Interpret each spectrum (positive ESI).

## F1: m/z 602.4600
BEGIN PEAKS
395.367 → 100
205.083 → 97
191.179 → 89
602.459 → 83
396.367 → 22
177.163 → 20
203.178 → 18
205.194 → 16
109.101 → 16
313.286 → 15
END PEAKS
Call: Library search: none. No confident formula. Eluted at 19.7 min.

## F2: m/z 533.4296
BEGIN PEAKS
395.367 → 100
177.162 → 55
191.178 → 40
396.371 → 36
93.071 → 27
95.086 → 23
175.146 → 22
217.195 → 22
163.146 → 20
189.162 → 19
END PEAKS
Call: Tentative composition C32H62KO3+. This ion alone may not settle the call. Confidence 0.53. Eluted at 19.8 min.
Fragment ions: 93.071 = C7H9+; 95.086 = C7H11+; 177.162 = C13H21+; 189.162 = C14H21+; 217.195 = C16H25+

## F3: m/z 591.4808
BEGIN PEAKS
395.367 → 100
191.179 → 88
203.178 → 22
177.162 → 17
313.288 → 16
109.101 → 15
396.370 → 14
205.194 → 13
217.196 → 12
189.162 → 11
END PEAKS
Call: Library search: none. Tentative formulas, best first: C40H63O3+ (93% of fragment height). Eluted at 19.8 min.

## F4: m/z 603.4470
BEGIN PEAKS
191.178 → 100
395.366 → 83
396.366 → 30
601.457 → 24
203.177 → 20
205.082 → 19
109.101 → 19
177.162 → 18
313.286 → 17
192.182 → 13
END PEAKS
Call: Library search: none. No confident formula. Eluted at 19.6 min.

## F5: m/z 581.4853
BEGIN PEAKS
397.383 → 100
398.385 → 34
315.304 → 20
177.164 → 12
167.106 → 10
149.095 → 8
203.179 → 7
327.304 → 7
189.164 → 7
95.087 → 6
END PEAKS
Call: Tentative composition C39H65O3+. This ion alone may not settle the call. Confidence 0.53. Eluted at 19.8 min.
Fragment ions: 95.087 = C7H11+; 149.095 = C10H13O+; 167.106 = C10H15O2+; 177.164 = C13H21+; 189.164 = C14H21+; 203.179 = C15H23+; 315.304 = C23H39+; 327.304 = C24H39+; 397.383 = C29H49+ (loss of C10H16O3)

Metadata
Source given for the study: eudicotyledons
MS platform: Maxis II q-TOF
Preparation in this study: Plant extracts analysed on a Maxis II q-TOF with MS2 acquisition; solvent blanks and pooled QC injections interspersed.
Study: Various plant parts
MassIVE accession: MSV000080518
